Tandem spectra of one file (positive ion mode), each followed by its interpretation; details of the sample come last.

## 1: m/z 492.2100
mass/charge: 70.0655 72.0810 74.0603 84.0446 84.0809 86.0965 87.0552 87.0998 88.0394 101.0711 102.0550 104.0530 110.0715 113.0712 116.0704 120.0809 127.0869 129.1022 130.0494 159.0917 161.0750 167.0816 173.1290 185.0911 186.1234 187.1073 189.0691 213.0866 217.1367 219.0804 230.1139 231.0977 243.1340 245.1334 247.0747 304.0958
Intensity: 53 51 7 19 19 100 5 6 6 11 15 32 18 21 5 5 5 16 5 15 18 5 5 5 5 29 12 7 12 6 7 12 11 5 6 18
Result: Fragments with one fitting formula: 159.0917 C10H11N2+, 120.0809 C8H10N+, 113.0712 C5H9N2O+, 110.0715 C5H8N3+, 102.0550 C4H8NO2+, 101.0711 C4H9N2O+, 88.0394 C3H6NO2+, 87.0552 C3H7N2O+, 86.0965 C5H12N+, 84.0809 C5H10N+, 84.0446 C4H6NO+, 74.0603 C3H8NO+, 72.0810 C4H10N+, 70.0655 C4H8N+. No confident formula. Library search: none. tR 1.4 min.

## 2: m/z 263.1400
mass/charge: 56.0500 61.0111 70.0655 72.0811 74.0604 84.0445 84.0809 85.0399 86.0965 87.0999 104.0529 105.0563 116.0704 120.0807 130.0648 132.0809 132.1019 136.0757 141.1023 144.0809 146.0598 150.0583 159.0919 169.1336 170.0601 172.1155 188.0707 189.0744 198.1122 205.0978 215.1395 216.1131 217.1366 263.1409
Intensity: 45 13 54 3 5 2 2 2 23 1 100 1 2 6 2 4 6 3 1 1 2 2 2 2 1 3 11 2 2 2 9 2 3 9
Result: Tentative composition C14H19N2O3+. Possibly formed in the source. tR 1.4 min.
Fragment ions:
  263.1409: precursor
  188.0707: C11H10NO2+ (C3H9NO lost)
  132.1019: C6H14NO2+ (C8H5NO lost)
  120.0807: C8H10N+ (C6H9NO3 lost)
  86.0965: C5H12N+ (C9H7NO3 lost)
  74.0604: C3H8NO+ (C11H11NO2 lost)
  70.0655: C4H8N+ (C10H11NO3 lost)
  56.0500: C3H6N+

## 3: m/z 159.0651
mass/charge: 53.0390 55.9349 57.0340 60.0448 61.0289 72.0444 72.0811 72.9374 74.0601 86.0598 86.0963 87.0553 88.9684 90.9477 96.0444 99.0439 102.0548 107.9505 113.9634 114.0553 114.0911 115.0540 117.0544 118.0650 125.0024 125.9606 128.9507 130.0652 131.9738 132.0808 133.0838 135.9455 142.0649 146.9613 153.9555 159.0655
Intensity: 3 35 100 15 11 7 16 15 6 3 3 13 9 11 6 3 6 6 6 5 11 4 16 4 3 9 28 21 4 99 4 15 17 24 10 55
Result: Tentative composition C7H11O4+. This scan alone may not settle the call. tR 1.4 min.

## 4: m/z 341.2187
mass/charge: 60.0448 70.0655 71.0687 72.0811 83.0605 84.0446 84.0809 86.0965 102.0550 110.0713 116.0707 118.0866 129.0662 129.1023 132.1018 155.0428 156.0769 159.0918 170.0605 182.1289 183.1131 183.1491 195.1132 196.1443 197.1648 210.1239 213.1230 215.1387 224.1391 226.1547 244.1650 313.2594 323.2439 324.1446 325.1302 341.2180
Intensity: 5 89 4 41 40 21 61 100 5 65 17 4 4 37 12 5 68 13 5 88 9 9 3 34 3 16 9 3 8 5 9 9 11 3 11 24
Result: Tentative composition C16H29N4O4+. This ion alone may not settle the call. tR 1.4 min.
Fragment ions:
  341.2180: precursor
  244.1650: C11H22N3O3+ (C5H7NO lost)
  226.1547: C11H20N3O2+ (C5H9NO2 lost)
  224.1391: C11H18N3O2+ (C5H11NO2 lost)
  213.1230: C10H17N2O3+ (C6H12N2O lost)
  210.1239: C10H16N3O2+ (C6H13NO2 lost)
  196.1443: C10H18N3O+ (C6H11NO3 lost)
  183.1491: C10H19N2O+ (C6H10N2O3 lost)
  183.1131: C9H15N2O2+ (C7H14N2O2 lost)
  182.1289: C9H16N3O+ (C7H13NO3 lost)
  170.0605: C11H8NO+ (C5H21N3O3 lost)
  159.0918: C10H11N2+ (C6H18N2O4 lost)
  156.0769: C6H10N3O2+ (C10H19NO2 lost)
  132.1018: C6H14NO2+
  129.0662: C5H9N2O2+
  116.0707: C5H10NO2+
  110.0713: C5H8N3+
  102.0550: C4H8NO2+
  86.0965: C5H12N+
  84.0809: C5H10N+
  84.0446: C4H6NO+
  83.0605: C4H7N2+
  72.0811: C4H10N+
  70.0655: C4H8N+
  60.0448: C2H6NO+

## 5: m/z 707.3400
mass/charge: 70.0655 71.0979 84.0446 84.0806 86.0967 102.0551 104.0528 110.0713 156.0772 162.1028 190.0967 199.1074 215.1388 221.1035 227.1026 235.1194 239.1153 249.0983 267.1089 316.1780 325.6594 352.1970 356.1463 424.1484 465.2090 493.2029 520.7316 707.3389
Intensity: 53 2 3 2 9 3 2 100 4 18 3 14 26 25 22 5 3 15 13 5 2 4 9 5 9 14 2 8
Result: Fragments with one fitting formula: 162.1028 C9H12N3+, 110.0713 C5H8N3+, 86.0967 C5H12N+, 70.0655 C4H8N+. No confident formula. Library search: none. tR 1.4 min.

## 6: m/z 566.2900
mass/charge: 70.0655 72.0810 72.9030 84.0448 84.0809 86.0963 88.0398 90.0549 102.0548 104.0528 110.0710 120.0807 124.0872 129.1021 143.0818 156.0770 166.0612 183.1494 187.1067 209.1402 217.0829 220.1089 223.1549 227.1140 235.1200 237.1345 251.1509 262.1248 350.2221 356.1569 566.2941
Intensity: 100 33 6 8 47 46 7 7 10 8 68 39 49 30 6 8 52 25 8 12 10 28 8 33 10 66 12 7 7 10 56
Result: Fragments with one fitting formula: 156.0770 C6H10N3O2+, 143.0818 C6H11N2O2+, 124.0872 C6H10N3+, 120.0807 C8H10N+, 110.0710 C5H8N3+, 102.0548 C4H8NO2+, 90.0549 C3H8NO2+, 88.0398 C3H6NO2+, 86.0963 C5H12N+, 84.0809 C5H10N+, 84.0448 C4H6NO+, 72.0810 C4H10N+, 70.0655 C4H8N+. No confident formula. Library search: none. tR 1.4 min.

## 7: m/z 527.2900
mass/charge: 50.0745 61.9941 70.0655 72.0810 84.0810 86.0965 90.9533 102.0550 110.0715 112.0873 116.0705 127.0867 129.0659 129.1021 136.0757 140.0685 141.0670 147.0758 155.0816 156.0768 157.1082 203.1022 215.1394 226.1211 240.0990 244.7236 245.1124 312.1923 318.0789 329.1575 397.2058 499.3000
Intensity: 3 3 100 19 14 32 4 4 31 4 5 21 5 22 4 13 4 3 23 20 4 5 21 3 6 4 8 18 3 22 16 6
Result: Tentative composition C24H40N5O8+. The selected precursor is its M+1 isotope peak. tR 1.4 min.

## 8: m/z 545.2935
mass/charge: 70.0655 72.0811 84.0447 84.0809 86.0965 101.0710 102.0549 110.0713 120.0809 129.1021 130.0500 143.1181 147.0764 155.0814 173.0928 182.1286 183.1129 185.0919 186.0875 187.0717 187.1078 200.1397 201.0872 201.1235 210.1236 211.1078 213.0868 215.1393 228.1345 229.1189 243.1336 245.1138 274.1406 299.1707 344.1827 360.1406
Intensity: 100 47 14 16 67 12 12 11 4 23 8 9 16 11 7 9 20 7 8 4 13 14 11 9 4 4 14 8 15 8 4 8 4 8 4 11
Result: Fragments with one fitting formula: 155.0814 C7H11N2O2+, 147.0764 C5H11N2O3+, 143.1181 C7H15N2O+, 130.0500 C5H8NO3+, 110.0713 C5H8N3+, 102.0549 C4H8NO2+, 101.0710 C4H9N2O+, 86.0965 C5H12N+, 84.0809 C5H10N+, 84.0447 C4H6NO+, 72.0811 C4H10N+, 70.0655 C4H8N+. No confident formula. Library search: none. tR 1.4 min.

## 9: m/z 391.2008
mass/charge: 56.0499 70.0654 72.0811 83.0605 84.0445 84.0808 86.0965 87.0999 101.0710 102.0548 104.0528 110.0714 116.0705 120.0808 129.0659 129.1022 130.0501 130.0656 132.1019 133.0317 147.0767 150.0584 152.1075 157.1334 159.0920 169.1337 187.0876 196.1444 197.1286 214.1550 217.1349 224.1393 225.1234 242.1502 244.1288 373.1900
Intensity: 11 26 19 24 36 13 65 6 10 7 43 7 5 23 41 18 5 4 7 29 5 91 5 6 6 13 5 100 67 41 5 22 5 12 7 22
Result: Tentatively Gln-Leu-Met, CSCCC(NC(=O)C(CC(C)C)NC(=O)C(N)CCC(N)=O)C(=O)O or a related isomer (C16H30N4O5S, [M+H]+). Class: Polypeptides. tR 1.4 min.
Possible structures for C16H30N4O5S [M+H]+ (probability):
  0.18 Gln-Leu-Met, CSCCC(NC(=O)C(CC(C)C)NC(=O)C(N)CCC(N)=O)C(=O)O
  0.14 Gln-Ile-Met, CCC(C)C(NC(=O)C(N)CCC(N)=O)C(=O)NC(CCSC)C(=O)O
  0.68 none of these
Fragment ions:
  373.1900: C16H29N4O4S+ (H2O lost)
  244.1288: C10H18N3O4+ (C6H13NOS lost)
  242.1502: C11H20N3O3+ (C5H11NO2S lost)
  225.1234: C11H17N2O3+ (C5H14N2O2S lost)
  224.1393: C11H18N3O2+ (C5H13NO3S lost)
  214.1550: C10H20N3O2+ (C6H11NO3S lost)
  197.1286: C10H17N2O2+ (C6H14N2O3S lost)
  196.1444: C10H18N3O+ (C6H13NO4S lost)
  169.1337: C9H17N2O+
  159.0920: C10H11N2+
  157.1334: C8H17N2O+
  152.1075: C9H14NO+
  150.0584: C5H12NO2S+
  147.0767: C5H11N2O3+
  133.0317: C5H9O2S+
  132.1019: C6H14NO2+
  130.0656: C9H8N+
  130.0501: C5H8NO3+
  129.0659: C5H9N2O2+
  120.0808: C8H10N+
  116.0705: C5H10NO2+
  110.0714: C5H8N3+
  104.0528: C4H10NS+
  102.0548: C4H8NO2+
  101.0710: C4H9N2O+
  86.0965: C5H12N+
  84.0808: C5H10N+
  84.0445: C4H6NO+
  83.0605: C4H7N2+
  72.0811: C4H10N+
  70.0654: C4H8N+
  56.0499: C3H6N+

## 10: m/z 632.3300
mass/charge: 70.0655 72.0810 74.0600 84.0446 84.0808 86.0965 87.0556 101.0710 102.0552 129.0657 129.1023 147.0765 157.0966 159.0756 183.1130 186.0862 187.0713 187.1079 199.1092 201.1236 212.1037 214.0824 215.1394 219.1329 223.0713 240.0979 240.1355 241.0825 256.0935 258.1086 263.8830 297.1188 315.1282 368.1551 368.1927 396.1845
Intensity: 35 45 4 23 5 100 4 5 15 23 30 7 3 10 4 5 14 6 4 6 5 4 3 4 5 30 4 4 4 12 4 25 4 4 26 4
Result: Fragments with one fitting formula: 147.0765 C5H11N2O3+, 129.0657 C5H9N2O2+, 102.0552 C4H8NO2+, 86.0965 C5H12N+, 84.0446 C4H6NO+, 72.0810 C4H10N+, 70.0655 C4H8N+. Candidate ion formulas, none certain: C34H47N3NaO7+ 0.45. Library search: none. tR 1.4 min.

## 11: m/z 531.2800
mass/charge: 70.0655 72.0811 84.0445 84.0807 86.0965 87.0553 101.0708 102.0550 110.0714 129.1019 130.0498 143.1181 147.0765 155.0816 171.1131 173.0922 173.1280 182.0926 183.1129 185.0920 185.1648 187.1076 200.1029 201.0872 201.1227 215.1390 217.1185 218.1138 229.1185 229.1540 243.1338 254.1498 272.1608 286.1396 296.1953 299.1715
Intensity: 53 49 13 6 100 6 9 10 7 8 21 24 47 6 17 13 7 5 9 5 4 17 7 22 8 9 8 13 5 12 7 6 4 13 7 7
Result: Fragments with one fitting formula: 173.0922 C7H13N2O3+, 171.1131 C8H15N2O2+, 155.0816 C7H11N2O2+, 147.0765 C5H11N2O3+, 143.1181 C7H15N2O+, 130.0498 C5H8NO3+, 110.0714 C5H8N3+, 102.0550 C4H8NO2+, 101.0708 C4H9N2O+, 87.0553 C3H7N2O+, 86.0965 C5H12N+, 84.0807 C5H10N+, 84.0445 C4H6NO+, 72.0811 C4H10N+, 70.0655 C4H8N+. No confident formula. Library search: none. tR 1.4 min.

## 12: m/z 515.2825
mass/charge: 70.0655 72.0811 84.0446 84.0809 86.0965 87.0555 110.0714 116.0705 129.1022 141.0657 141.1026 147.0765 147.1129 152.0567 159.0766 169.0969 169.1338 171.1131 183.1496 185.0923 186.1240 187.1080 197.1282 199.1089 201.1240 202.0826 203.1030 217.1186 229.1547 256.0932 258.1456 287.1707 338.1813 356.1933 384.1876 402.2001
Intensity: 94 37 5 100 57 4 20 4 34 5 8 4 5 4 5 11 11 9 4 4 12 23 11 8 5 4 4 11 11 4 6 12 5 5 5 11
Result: Fragments with one fitting formula: 171.1131 C8H15N2O2+, 169.1338 C9H17N2O+, 141.1026 C7H13N2O+, 141.0657 C6H9N2O2+, 110.0714 C5H8N3+, 86.0965 C5H12N+, 84.0809 C5H10N+, 84.0446 C4H6NO+, 72.0811 C4H10N+, 70.0655 C4H8N+. No confident formula. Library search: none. tR 1.4 min.

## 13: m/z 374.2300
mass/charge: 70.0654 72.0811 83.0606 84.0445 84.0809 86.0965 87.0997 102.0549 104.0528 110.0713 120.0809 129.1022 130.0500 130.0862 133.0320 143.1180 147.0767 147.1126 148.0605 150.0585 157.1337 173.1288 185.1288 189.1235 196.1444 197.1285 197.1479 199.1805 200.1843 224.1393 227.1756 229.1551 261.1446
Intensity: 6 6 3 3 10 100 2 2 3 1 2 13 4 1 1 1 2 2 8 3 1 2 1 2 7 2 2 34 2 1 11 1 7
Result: Tentatively Ile-Ile-Glu, CCC(C)C(N)C(=O)NC(C(=O)NC(CCC(=O)O)C(=O)O)C(C)CC or a related isomer (C17H31N3O6, [M+H]+). tR 1.4 min.
Possible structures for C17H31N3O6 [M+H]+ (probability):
  0.16 Ile-Ile-Glu, CCC(C)C(N)C(=O)NC(C(=O)NC(CCC(=O)O)C(=O)O)C(C)CC
  0.10 Leu-Leu-Glu, CC(C)CC(N)C(=O)NC(CC(C)C)C(=O)NC(CCC(=O)O)C(=O)O
  0.07 Ile-Leu-Glu, CCC(C)C(N)C(=O)NC(CC(C)C)C(=O)NC(CCC(=O)O)C(=O)O
  0.05 Leu-Ile-Glu, CCC(C)C(NC(=O)C(N)CC(C)C)C(=O)NC(CCC(=O)O)C(=O)O
  0.62 none of these
Fragment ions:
  261.1446: C11H21N2O5+ (C6H11NO lost)
  227.1756: C12H23N2O2+ (C5H9NO4 lost)
  199.1805: C11H23N2O+ (C6H9NO5 lost)
  196.1444: C10H18N3O+ (C7H14O5 lost)
  148.0605: C5H10NO4+
  86.0965: C5H12N+
  84.0809: C5H10N+
  72.0811: C4H10N+
  70.0654: C4H8N+

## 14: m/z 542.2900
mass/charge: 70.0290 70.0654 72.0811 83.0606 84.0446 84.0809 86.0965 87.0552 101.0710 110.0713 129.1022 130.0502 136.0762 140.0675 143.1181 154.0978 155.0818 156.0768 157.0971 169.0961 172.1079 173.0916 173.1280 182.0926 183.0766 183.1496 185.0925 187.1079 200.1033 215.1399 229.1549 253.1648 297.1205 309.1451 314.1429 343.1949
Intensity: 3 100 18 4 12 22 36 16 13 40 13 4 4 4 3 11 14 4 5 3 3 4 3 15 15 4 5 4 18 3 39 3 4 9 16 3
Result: Fragments with one fitting formula: 157.0971 C7H13N2O2+, 155.0818 C7H11N2O2+, 110.0713 C5H8N3+, 101.0710 C4H9N2O+, 87.0552 C3H7N2O+, 86.0965 C5H12N+, 84.0809 C5H10N+, 84.0446 C4H6NO+, 72.0811 C4H10N+, 70.0654 C4H8N+. Candidate ion formulas, none certain: C26H44N3O7S+ 0.11. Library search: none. tR 1.4 min.

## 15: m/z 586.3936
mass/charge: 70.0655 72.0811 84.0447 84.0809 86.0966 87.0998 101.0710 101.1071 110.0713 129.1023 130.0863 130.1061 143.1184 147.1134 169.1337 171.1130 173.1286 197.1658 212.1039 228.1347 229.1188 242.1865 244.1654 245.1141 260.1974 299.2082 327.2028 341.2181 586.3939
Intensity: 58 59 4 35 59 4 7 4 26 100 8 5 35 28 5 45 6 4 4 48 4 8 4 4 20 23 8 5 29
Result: Tentatively CCC(C)C(NC(=O)C(CC(C)C)NC(=O)CNC(=O)C(N)C(C)C)C(=O)NCC(=O)NC(CCCCN)C(=O)O or a related isomer (C27H51N7O7, [M+H]+). tR 1.4 min.
Fragment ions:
  586.3939: precursor
  341.2181: C16H29N4O4+
  327.2028: C15H27N4O4+
  299.2082: C14H27N4O3+
  260.1974: C12H26N3O3+
  244.1654: C11H22N3O3+
  242.1865: C12H24N3O2+
  228.1347: C10H18N3O3+
  173.1286: C8H17N2O2+
  171.1130: C8H15N2O2+
  169.1337: C9H17N2O+
  147.1134: C6H15N2O2+
  143.1184: C7H15N2O+
  130.0863: C6H12NO2+
  110.0713: C5H8N3+
  101.0710: C4H9N2O+
  86.0966: C5H12N+
  84.0809: C5H10N+
  72.0811: C4H10N+
  70.0655: C4H8N+

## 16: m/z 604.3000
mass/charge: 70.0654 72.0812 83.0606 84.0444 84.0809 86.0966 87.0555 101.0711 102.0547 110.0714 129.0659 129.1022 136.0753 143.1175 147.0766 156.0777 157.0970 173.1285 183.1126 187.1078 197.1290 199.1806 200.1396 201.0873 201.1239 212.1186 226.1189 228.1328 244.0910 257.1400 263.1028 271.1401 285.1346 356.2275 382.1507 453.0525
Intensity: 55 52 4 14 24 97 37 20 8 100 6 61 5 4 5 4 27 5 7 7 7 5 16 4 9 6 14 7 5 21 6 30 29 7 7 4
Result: Fragments with one fitting formula: 173.1285 C8H17N2O2+, 157.0970 C7H13N2O2+, 129.0659 C5H9N2O2+, 110.0714 C5H8N3+, 102.0547 C4H8NO2+, 101.0711 C4H9N2O+, 87.0555 C3H7N2O+, 86.0966 C5H12N+, 84.0809 C5H10N+, 84.0444 C4H6NO+, 72.0812 C4H10N+, 70.0654 C4H8N+. No confident formula. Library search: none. tR 1.4 min.

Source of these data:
Organism or sample type: Mus musculus
MS platform: Q Exactive
Method: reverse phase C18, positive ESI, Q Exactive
Extract: methanol-water (1:1)
Material: duodenum
Title: ABX 3D Mouse Plates 1-16
